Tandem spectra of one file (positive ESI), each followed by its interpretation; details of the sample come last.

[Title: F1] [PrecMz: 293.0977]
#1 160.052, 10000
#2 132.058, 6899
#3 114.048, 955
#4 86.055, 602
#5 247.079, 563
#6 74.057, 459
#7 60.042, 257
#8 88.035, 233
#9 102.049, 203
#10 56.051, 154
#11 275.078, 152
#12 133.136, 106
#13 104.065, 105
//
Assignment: Composition C10H17N2O8+; not identified further. RT = 0.3 min

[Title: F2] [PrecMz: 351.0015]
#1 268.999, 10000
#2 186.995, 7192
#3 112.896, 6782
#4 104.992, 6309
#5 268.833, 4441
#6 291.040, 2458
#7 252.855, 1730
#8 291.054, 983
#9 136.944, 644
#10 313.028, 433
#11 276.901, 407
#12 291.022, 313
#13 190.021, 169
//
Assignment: Reads as salt cluster ion (C8H12O8Na5+). RT = 0.4 min

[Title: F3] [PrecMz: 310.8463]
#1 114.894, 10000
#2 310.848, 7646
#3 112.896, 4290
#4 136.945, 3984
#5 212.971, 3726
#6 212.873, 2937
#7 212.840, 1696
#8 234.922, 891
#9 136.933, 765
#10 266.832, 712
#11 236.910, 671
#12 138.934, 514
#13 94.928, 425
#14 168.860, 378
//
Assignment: Likely inorganic or metal-containing ion. RT = 0.4 min

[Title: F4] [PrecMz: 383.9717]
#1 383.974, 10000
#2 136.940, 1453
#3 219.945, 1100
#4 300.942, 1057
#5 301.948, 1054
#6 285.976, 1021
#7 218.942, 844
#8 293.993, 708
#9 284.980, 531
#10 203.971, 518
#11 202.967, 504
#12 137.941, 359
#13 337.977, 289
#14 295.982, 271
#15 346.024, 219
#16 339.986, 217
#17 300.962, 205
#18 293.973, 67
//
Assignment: Likely inorganic or metal-containing ion. RT = 0.4 min

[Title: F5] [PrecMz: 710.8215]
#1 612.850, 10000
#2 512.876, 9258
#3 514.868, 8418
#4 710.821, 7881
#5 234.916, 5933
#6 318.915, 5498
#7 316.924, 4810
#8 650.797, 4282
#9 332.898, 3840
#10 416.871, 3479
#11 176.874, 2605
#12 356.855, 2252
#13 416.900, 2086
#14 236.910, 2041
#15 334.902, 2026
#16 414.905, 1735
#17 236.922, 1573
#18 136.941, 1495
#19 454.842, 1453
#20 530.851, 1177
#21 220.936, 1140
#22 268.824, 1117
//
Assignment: Reads as salt cluster ion (C9H13O20PNa7K2+). RT = 0.5 min

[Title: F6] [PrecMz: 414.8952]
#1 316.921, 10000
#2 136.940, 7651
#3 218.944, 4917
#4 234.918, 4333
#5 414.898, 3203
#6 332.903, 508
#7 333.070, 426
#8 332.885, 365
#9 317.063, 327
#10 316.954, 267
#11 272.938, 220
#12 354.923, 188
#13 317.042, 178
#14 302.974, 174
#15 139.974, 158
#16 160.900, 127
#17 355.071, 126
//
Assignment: Likely inorganic or metal-containing ion. RT = 0.5 min

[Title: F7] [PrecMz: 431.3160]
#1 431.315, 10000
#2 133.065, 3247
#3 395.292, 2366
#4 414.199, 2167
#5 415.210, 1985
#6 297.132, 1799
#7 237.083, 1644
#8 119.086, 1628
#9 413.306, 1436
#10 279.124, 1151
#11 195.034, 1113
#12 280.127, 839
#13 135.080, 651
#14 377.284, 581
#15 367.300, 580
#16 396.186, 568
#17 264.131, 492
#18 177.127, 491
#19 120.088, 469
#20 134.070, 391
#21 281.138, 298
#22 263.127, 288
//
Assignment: Likely CC(CCCC(C)C1CCC2C3C(O)CC4=CC(=O)CCC4(C)C3CCC12C)C(=O)O (C27H42O4, [M+H]+). RT = 0.7 min

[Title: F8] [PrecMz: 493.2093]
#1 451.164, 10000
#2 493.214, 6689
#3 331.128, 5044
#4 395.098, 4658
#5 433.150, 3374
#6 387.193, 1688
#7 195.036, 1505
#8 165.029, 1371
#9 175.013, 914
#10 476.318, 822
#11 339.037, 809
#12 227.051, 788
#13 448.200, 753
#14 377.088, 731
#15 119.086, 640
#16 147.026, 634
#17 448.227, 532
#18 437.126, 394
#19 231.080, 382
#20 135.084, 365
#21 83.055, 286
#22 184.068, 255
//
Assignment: Precursor loses C3H6 to 451.164. Small ions: 119.086 C9H11+. Formula: undetermined. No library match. RT = 0.9 min

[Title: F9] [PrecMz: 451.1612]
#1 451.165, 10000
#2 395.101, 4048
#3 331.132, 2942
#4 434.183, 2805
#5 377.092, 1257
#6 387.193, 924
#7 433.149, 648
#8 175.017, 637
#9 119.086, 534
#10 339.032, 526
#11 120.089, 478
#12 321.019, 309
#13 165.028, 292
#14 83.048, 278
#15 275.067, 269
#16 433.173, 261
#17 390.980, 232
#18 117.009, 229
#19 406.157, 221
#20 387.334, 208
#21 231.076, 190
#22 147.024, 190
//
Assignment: Precursor loses C4H8 to 395.101. Small ions: 119.086 C9H11+. Formula: undetermined. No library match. RT = 1.0 min

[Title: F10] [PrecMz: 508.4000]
#1 473.365, 10000 = C30H49O4+ loss of H2O + NH3
#2 491.370, 7778
#3 455.355, 5479 = C30H47O3+ loss of 2 H2O + NH3
#4 437.346, 3257
#5 403.360, 2632 = C27H47O2+
#6 491.295, 1812
#7 452.170, 1377
#8 385.336, 1332 = C26H43NO+•
#9 249.186, 1315 = C16H25O2+
#10 195.040, 1249
#11 272.252, 1145 = C20H32+•
#12 230.248, 1111 = C14H32NO+
#13 427.365, 765
#14 357.283, 699
#15 223.167, 622
#16 267.194, 605
#17 343.264, 600
#18 229.162, 584
#19 339.270, 511
#20 413.351, 470
#21 413.335, 408
#22 377.276, 389
//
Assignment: Ion formula probably C30H54NO5+. RT = 1.0 min

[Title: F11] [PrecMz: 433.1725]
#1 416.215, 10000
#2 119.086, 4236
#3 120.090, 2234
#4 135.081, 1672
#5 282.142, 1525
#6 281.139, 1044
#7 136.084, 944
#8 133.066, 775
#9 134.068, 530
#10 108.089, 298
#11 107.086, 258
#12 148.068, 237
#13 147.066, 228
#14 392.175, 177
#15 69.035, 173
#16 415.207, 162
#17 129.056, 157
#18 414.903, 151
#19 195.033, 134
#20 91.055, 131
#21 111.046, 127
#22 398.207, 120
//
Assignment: Small ions: 135.081 C9H11O+, 119.086 C9H11+. Formula: undetermined. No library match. RT = 1.0 min

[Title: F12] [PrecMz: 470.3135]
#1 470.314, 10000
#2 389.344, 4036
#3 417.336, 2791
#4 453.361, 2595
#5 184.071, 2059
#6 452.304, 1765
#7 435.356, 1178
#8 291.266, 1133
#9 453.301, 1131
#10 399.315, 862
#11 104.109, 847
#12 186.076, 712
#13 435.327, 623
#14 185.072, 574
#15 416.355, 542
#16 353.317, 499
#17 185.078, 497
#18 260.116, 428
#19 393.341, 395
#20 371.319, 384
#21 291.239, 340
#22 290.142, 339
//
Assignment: Precursor loses H2O to 452.304. Formula: undetermined. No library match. RT = 1.1 min

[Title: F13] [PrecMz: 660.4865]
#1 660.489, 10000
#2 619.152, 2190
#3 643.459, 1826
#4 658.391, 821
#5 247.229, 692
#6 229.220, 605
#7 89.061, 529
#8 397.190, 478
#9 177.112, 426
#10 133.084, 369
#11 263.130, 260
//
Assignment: Ion formula probably C32H70NO12+. The call may need more than this one scan. RT = 1.1 min

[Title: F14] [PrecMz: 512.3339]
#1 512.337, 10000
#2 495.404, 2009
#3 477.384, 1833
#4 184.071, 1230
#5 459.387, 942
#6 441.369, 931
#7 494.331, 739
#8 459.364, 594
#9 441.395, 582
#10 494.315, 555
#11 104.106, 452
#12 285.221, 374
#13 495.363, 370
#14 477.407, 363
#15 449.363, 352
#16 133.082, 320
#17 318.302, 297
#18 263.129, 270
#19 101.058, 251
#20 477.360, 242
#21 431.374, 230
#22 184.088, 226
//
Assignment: Ion formula probably C24H51NO8P+. RT = 1.2 min

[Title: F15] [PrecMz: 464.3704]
#1 447.348, 10000 = C28H47O4+ loss of NH3
#2 223.170, 8994 = C14H23O2+
#3 464.371, 8813 = C28H50NO4+ precursor
#4 447.169, 8506
#5 429.336, 8262 = C28H45O3+ loss of H2O + NH3
#6 411.317, 4453
#7 205.160, 2830 = C14H21O+
#8 401.338, 2646
#9 163.146, 1810
#10 387.323, 1720
#11 93.067, 1388
#12 187.149, 1335 = C14H19+
#13 223.048, 1151
#14 305.225, 1077
#15 411.337, 1027
#16 135.086, 836
#17 175.146, 816
#18 393.311, 815
#19 137.135, 722
#20 375.297, 597
#21 131.086, 588 = C10H11+
#22 319.260, 551
//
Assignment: C28H50NO4+; most likely C28H46O4 as [M+NH4]+. No structure assigned. RT = 1.6 min

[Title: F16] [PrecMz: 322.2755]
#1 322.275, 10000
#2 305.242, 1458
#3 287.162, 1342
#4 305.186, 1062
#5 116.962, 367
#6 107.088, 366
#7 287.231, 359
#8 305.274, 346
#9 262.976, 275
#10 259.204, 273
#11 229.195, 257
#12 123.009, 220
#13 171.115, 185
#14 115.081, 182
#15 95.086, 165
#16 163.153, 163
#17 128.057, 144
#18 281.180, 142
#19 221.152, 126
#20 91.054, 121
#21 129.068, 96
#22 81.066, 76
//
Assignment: Small ions: 95.086 C7H11+, 91.054 C7H7+. Formula: undetermined. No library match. RT = 1.8 min

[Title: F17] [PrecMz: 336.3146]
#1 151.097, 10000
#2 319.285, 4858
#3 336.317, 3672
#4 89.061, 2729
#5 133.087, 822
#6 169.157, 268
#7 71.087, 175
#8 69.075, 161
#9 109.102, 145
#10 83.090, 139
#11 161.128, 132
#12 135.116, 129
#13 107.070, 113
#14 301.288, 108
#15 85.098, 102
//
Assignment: Small ions: 133.087 C6H13O3+, 89.061 C4H9O2+. Formula: undetermined. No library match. RT = 2.0 min

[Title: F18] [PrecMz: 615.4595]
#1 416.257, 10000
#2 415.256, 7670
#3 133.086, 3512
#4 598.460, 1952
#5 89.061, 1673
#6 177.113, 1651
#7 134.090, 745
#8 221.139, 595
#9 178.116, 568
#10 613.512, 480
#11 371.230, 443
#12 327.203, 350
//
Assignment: Composition C36H64NaO6+; not identified further. Another ion of the same compound would help confirm this. RT = 2.0 min

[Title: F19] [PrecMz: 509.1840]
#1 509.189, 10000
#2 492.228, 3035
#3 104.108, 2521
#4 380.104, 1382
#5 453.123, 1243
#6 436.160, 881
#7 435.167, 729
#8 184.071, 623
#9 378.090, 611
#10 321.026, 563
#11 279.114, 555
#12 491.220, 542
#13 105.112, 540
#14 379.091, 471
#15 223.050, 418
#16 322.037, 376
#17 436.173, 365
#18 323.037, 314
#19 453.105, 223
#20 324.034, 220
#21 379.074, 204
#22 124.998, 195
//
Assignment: Precursor loses C4H8 to 453.123. Small ions: 104.108 C5H14NO+. Formula: undetermined. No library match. RT = 2.3 min

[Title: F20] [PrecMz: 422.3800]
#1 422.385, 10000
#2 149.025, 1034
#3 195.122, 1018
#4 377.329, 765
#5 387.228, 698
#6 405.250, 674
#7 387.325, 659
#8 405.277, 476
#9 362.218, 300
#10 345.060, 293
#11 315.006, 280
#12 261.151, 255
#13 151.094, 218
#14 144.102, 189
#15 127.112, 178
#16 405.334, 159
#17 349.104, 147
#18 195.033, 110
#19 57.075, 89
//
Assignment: Ion formula probably C23H52NO5+. A better scan would help confirm this. RT = 2.3 min

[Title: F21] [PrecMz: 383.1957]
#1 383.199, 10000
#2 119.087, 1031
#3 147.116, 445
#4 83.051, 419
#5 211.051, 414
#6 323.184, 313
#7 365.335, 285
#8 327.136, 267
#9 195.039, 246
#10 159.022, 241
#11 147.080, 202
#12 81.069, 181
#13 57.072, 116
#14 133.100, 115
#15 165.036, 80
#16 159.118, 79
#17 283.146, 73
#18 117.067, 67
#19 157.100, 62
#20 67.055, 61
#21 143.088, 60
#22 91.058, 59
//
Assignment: Precursor loses C4H8 to 327.136. Small ions: 159.118 C12H15+, 119.087 C9H11+, 67.055 C5H7+. Formula: undetermined. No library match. RT = 2.4 min

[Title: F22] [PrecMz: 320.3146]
#1 107.071, 10000 = C4H11O3+
#2 303.290, 5474 = C18H39O3+ loss of NH3
#3 89.061, 3655
#4 320.313, 1606 = C18H42NO3+ precursor
#5 57.073, 286
#6 71.088, 260
#7 98.978, 165
#8 158.993, 148
#9 197.222, 137
#10 85.101, 135
#11 113.061, 125
#12 107.854, 122
//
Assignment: Tentatively 2-(2-tetradecoxyethoxy)ethanol, CCCCCCCCCCCCCCOCCOCCO or a related isomer (C18H38O3, [M+NH4]+). RT = 2.9 min.
Candidates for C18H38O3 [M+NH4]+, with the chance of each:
  2-(2-tetradecoxyethoxy)ethanol, CCCCCCCCCCCCCCOCCOCCO (0.62)
  other (0.38)

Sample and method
Method: positive mode
Run type: pooled QC
Study: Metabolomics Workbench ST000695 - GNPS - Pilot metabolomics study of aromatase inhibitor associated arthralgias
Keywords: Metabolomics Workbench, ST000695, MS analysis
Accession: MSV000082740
